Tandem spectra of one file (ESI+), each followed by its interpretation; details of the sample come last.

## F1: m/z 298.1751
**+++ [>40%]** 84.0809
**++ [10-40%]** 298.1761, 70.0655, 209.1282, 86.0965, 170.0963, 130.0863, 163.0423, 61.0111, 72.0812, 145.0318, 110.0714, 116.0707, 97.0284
Main product ions: 209.1282 C11H17N2O2+, 170.0963 C12H12N+, 130.0863 C6H12NO2+, 86.0965 C5H12N+, 84.0809 C5H10N+, 70.0655 C4H8N+. Likely formula C14H23N3O4 ([M+H]+, ion C14H24N3O4+). Confidence 0.78. Eluted at 85 s.

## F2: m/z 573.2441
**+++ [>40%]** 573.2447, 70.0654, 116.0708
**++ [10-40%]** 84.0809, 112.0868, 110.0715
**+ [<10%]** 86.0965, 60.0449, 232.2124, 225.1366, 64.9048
Best ion formula, uncertain: C28H34N6NaO6+. Another ion of the same compound would help confirm this. Confidence 0.53. Eluted at 81 s.

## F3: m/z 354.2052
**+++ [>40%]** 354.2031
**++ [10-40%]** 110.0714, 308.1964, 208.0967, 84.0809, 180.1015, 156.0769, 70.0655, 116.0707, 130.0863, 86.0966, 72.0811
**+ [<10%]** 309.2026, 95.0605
Main product ions: 308.1964 C16H26N3O3+, 208.0967 C11H14NO3+, 180.1015 C10H14NO2+, 156.0769 C6H10N3O2+, 110.0714 C5H8N3+, 84.0809 C5H10N+. Likely formula C17H27N3O5 ([M+H]+, ion C17H28N3O5+). Confidence 0.72. Eluted at 87 s.

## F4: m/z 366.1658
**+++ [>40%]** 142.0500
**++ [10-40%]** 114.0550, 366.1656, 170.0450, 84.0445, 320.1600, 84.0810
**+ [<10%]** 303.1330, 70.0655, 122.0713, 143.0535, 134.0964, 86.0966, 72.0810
Neutral losses: CH2O2 to 320.1600. Best ion formula, uncertain: C17H24N3O6+. A better scan would help confirm this. Confidence 0.68. Eluted at 84 s.

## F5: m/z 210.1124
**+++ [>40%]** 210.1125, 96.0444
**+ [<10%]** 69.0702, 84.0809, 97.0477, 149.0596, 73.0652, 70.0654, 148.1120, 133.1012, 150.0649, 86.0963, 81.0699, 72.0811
Best ion formula, uncertain: C11H16NO3+. Confidence 0.58. Eluted at 86 s.
Possible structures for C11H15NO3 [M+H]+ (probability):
6-(4-oxo-1-pyridinyl)hexanoic acid, O=C(O)CCCCCn1ccc(=O)cc1: 0.11
6-pyridin-3-yloxyhexanoic acid, O=C(O)CCCCCOc1cccnc1: 0.05
none of these: 0.84

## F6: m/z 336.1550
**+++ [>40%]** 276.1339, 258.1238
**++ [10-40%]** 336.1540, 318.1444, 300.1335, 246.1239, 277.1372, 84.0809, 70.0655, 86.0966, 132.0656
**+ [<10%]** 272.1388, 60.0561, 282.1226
Neutral losses: H2O to 318.1444, 2 H2O to 300.1335, C2H4O2 to 276.1339. Likely formula C16H21N3O5 ([M+H]+, ion C16H22N3O5+). A better scan would help confirm this. Confidence 0.91. Eluted at 85 s.
Possible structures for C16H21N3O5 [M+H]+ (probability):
NCC(=O)NC(Cc1ccccc1)C(=O)N1CC(O)CC1C(=O)O (in silico): 0.06
NC(Cc1ccccc1)C(=O)NCC(=O)N1CC(O)CC1C(=O)O (in silico): 0.04
none of these: 0.90

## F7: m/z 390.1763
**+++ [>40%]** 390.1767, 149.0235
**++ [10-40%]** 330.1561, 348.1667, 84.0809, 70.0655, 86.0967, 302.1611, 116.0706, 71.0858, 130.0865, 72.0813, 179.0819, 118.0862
Neutral losses: C2H2O to 348.1667, C2H4O2 to 330.1561. By mass alone: 118.0862 C5H12NO2+, 116.0706 C5H10NO2+, 86.0967 C5H12N+, 84.0809 C5H10N+, 72.0813 C4H10N+, 71.0858 C5H11+, 70.0655 C4H8N+. Often a marker: 86.0967 (leucine or isoleucine immonium), 84.0809 (lysine or pipecolate immonium), 70.0655 (proline immonium); isomers are possible. Eluted at 83 s.

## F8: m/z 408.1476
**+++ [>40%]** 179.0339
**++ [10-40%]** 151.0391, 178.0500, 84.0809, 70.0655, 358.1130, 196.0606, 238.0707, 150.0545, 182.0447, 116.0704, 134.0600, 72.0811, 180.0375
Main product ions: 358.1130 C15H20NO9+, 179.0339 C9H7O4+, 178.0500 C9H8NO3+, 151.0391 C8H7O3+, 84.0809 C5H10N+, 70.0655 C4H8N+. Likely formula C16H25NO11 ([M+H]+, ion C16H26NO11+). Confidence 0.87. Eluted at 80 s.
Possible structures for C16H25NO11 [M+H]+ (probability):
COC1(C(=O)O)CC(O)C(NC(C)=O)C(C(OC(C)=O)C(O)COC(C)=O)O1 (in silico): 0.08
COC1(C(=O)O)CC(OC(C)=O)C(NC(C)=O)C(C(O)C(O)COC(C)=O)O1: 0.04
none of these: 0.88

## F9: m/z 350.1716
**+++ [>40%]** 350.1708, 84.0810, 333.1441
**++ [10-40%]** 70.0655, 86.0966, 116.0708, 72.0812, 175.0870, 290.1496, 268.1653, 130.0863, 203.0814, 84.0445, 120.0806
Neutral losses: NH3 to 333.1441, C2H4O2 to 290.1496. Peaks explained: 333.1441 C17H21N2O5+, 116.0708 C5H10NO2+, 86.0966 C5H12N+, 84.0810 C5H10N+, 72.0812 C4H10N+, 70.0655 C4H8N+. Likely formula C17H23N3O5 ([M+H]+, ion C17H24N3O5+). Confidence 0.90. Eluted at 79 s.

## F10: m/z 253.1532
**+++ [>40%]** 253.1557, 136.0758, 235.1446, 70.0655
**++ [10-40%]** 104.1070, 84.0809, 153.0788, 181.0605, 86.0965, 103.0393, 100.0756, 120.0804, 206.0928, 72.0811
By mass alone: 120.0804 C8H10N+, 104.1070 C5H14NO+, 103.0393 C4H7O3+, 86.0965 C5H12N+, 84.0809 C5H10N+, 72.0811 C4H10N+, 70.0655 C4H8N+. Often a marker: 120.0804 (phenylalanine immonium), 104.1070 (choline), 86.0965 (leucine or isoleucine immonium); isomers are possible. Formula candidates: C13H21N2O3+ (96% of fragment height). If right, neutral C13H20N2O3, [M+H]+. Eluted at 79 s.

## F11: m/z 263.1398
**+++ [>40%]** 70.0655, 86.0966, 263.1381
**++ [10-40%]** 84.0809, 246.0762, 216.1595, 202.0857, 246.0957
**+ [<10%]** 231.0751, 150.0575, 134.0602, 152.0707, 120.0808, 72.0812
Fragment formulas: 86.0966 C5H12N+, 84.0809 C5H10N+, 70.0655 C4H8N+. Likely formula C14H18N2O3 ([M+H]+, ion C14H19N2O3+). Confidence 0.72. Eluted at 84 s.

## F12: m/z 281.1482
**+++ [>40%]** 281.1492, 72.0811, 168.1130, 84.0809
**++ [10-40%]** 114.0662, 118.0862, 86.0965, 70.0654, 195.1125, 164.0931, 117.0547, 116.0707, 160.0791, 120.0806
Best ion formula, uncertain: C14H21N2O4+. Confidence 0.74. Eluted at 80 s.
Possible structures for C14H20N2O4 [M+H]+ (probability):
Val-Tyr, CC(C)C(N)C(=O)NC(Cc1ccc(O)cc1)C(=O)O: 0.10
none of these: 0.90

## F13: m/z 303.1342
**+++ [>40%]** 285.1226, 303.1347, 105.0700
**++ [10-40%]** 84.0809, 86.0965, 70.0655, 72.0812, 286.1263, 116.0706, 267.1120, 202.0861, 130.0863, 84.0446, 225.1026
Neutral losses: H2O to 285.1226, 2 H2O to 267.1120. Best ion formula, uncertain: C16H19N2O4+. A better scan would help confirm this. Confidence 0.71. Eluted at 82 s.

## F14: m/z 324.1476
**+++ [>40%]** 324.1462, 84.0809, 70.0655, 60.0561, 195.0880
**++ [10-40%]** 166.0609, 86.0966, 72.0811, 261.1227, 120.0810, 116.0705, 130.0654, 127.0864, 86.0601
By mass alone: 130.0654 C9H8N+, 120.0810 C8H10N+, 116.0705 C5H10NO2+, 86.0966 C5H12N+, 86.0601 C4H8NO+, 84.0809 C5H10N+, 72.0811 C4H10N+, 70.0655 C4H8N+. Often a marker: 130.0654 (indole methylene), 120.0810 (phenylalanine immonium), 86.0966 (leucine or isoleucine immonium); isomers are possible. Eluted at 77 s.

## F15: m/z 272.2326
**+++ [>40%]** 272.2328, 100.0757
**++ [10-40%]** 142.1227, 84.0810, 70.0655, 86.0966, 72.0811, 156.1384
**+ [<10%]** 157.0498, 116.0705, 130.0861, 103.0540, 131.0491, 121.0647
Likely formula C14H29N3O2 ([M+H]+, ion C14H30N3O2+). Confidence 0.87. Eluted at 88 s.

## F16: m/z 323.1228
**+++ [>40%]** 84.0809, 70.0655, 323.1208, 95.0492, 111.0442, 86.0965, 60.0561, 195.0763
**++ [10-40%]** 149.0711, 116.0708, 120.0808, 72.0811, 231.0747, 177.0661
Neutral losses: C6H10O4 to 177.0661. By mass alone: 120.0808 C8H10N+, 116.0708 C5H10NO2+, 86.0965 C5H12N+, 84.0809 C5H10N+, 72.0811 C4H10N+, 70.0655 C4H8N+. Often a marker: 120.0808 (phenylalanine immonium), 86.0965 (leucine or isoleucine immonium), 84.0809 (lysine or pipecolate immonium); isomers are possible. Formula candidates: C15H19N2O6+ (100% of fragment height). If right, neutral C15H18N2O6, [M+H]+. Eluted at 87 s.

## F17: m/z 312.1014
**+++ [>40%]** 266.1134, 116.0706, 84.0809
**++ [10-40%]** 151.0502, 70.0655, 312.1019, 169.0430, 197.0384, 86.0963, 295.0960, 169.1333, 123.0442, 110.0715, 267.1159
Peaks explained: 266.1134 C12H16N3O4+, 169.0430 C7H9N2OS+, 151.0502 C7H7N2O2+, 116.0706 C5H10NO2+, 84.0809 C5H10N+, 70.0655 C4H8N+. Best ion formula, uncertain: C13H18N3O4S+. Confidence 0.66. Eluted at 86 s.

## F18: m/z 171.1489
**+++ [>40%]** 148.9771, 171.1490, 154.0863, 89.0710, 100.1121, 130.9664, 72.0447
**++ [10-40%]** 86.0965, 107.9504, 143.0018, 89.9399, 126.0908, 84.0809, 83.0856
Neutral losses: C2H7N to 126.0908. Best ion formula, uncertain: C9H19N2O+. A better scan would help confirm this. Eluted at 79 s.

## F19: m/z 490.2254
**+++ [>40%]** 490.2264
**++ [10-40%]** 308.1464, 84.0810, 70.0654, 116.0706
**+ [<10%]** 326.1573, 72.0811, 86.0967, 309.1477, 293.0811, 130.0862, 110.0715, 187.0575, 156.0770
By mass alone: 116.0706 C5H10NO2+, 86.0967 C5H12N+, 84.0810 C5H10N+, 72.0811 C4H10N+, 70.0654 C4H8N+. Often a marker: 86.0967 (leucine or isoleucine immonium), 84.0810 (lysine or pipecolate immonium), 70.0654 (proline immonium); isomers are possible. Eluted at 87 s.

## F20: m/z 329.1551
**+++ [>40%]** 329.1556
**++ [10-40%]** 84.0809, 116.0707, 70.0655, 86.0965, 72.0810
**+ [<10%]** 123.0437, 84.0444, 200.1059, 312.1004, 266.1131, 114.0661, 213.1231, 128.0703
By mass alone: 116.0707 C5H10NO2+, 86.0965 C5H12N+, 84.0809 C5H10N+, 84.0444 C4H6NO+, 72.0810 C4H10N+, 70.0655 C4H8N+. Often a marker: 86.0965 (leucine or isoleucine immonium), 84.0809 (lysine or pipecolate immonium), 84.0444 (glutamate or glutamine fragment); isomers are possible. Formula candidates: C11H25N2O9+ (85% of fragment height). Eluted at 78 s.

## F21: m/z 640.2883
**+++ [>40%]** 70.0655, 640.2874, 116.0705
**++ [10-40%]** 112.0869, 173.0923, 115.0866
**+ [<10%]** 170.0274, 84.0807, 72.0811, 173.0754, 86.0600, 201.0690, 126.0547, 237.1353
By mass alone: 116.0705 C5H10NO2+, 115.0866 C5H11N2O+, 86.0600 C4H8NO+, 84.0807 C5H10N+, 72.0811 C4H10N+, 70.0655 C4H8N+. Often a marker: 70.0655 (proline immonium); isomers are possible. Eluted at 84 s.

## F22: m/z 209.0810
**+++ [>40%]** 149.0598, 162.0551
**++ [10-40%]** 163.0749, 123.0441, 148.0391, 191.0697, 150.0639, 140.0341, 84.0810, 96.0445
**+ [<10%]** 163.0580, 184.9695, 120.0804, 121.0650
Neutral losses: H2O to 191.0697, CH2O2 to 163.0749, C2H4O2 to 149.0598. By mass alone: 140.0341 C6H6NO3+. Eluted at 82 s.

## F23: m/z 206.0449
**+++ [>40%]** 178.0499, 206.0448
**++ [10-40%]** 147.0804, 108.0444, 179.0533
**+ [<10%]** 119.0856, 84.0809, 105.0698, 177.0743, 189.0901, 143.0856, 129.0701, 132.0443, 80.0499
Neutral losses: CO to 178.0499. Likely xanthurenic acid, O=C(O)c1cc(O)c2cccc(O)c2n1 (C10H7NO4, [M+H]+). Confidence 0.89. Eluted at 79 s.
Possible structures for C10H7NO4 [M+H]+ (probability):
xanthurenic acid, O=C(O)c1cc(O)c2cccc(O)c2n1: 0.89
none of these: 0.11

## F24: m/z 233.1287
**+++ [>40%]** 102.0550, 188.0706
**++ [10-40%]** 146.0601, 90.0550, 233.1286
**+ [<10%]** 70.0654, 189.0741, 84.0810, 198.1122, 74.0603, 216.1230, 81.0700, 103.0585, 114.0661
Neutral losses: C2H7N to 188.0706. Likely 2-(dimethylamino)-3-(1H-indol-3-yl)propanoic acid, CN(C)C(Cc1c[nH]c2ccccc12)C(=O)O (C13H16N2O2, [M+H]+). Confidence 0.75. Eluted at 87 s.
Possible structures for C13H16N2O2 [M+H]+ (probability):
2-(dimethylamino)-3-(1H-indol-3-yl)propanoic acid, CN(C)C(Cc1c[nH]c2ccccc12)C(=O)O: 0.75
none of these: 0.25

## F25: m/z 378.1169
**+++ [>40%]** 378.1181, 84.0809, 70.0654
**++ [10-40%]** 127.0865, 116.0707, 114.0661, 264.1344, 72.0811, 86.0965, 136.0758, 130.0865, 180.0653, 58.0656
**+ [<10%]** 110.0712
By mass alone: 130.0865 C6H12NO2+, 116.0707 C5H10NO2+, 86.0965 C5H12N+, 84.0809 C5H10N+, 72.0811 C4H10N+, 70.0654 C4H8N+, 58.0656 C3H8N+. Often a marker: 86.0965 (leucine or isoleucine immonium), 84.0809 (lysine or pipecolate immonium), 70.0654 (proline immonium); isomers are possible. Eluted at 83 s.

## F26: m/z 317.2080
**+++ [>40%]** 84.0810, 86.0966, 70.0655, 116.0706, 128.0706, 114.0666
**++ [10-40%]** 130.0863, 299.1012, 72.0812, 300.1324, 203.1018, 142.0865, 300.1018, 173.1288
By mass alone: 142.0865 C7H12NO2+, 116.0706 C5H10NO2+, 86.0966 C5H12N+, 84.0810 C5H10N+, 72.0812 C4H10N+, 70.0655 C4H8N+. Often a marker: 86.0966 (leucine or isoleucine immonium), 84.0810 (lysine or pipecolate immonium), 70.0655 (proline immonium); isomers are possible. Formula candidates: C15H29N2O5+ (82% of fragment height). Eluted at 85 s.

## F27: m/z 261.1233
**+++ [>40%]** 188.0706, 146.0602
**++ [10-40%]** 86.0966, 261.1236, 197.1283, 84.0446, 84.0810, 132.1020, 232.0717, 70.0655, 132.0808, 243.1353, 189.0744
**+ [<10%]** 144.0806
Neutral losses: C5H7NO3 to 132.0808. [M+H]+ of C14H16N2O3; a weak lead is 3-(1H-indol-3-yl)-2-(2-oxopropylamino)propanoic acid, CC(=O)CNC(Cc1c[nH]c2ccccc12)C(=O)O or something close to it. Confidence 0.51. Eluted at 87 s.
Possible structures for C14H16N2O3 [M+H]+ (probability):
3-(1H-indol-3-yl)-2-(2-oxopropylamino)propanoic acid, CC(=O)CNC(Cc1c[nH]c2ccccc12)C(=O)O: 0.33
none of these: 0.67

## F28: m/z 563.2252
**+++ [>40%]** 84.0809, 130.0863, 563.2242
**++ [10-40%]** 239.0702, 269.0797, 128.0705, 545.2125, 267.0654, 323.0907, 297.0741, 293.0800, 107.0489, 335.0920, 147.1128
Neutral losses: H2O to 545.2125. Likely formula C27H34N2O11 ([M+H]+, ion C27H35N2O11+). Confidence 0.72. Eluted at 81 s.

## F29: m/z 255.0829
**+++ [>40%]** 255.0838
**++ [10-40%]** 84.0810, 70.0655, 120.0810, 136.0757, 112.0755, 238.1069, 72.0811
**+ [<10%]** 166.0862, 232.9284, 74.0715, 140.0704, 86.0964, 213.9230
By mass alone: 74.0715 C2H8N3+. Eluted at 83 s.

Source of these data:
Sample origin: Mus musculus
Mass spectrometer: Q Exactive
Study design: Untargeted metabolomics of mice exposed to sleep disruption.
Preparation in this study: C18 reversed-phase UHPLC with Thermo Q Exactive, positive polarity LC-MS/MS.
Sample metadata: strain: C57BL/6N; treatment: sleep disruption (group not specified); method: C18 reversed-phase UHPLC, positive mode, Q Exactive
Dataset: ONR MouseStudy
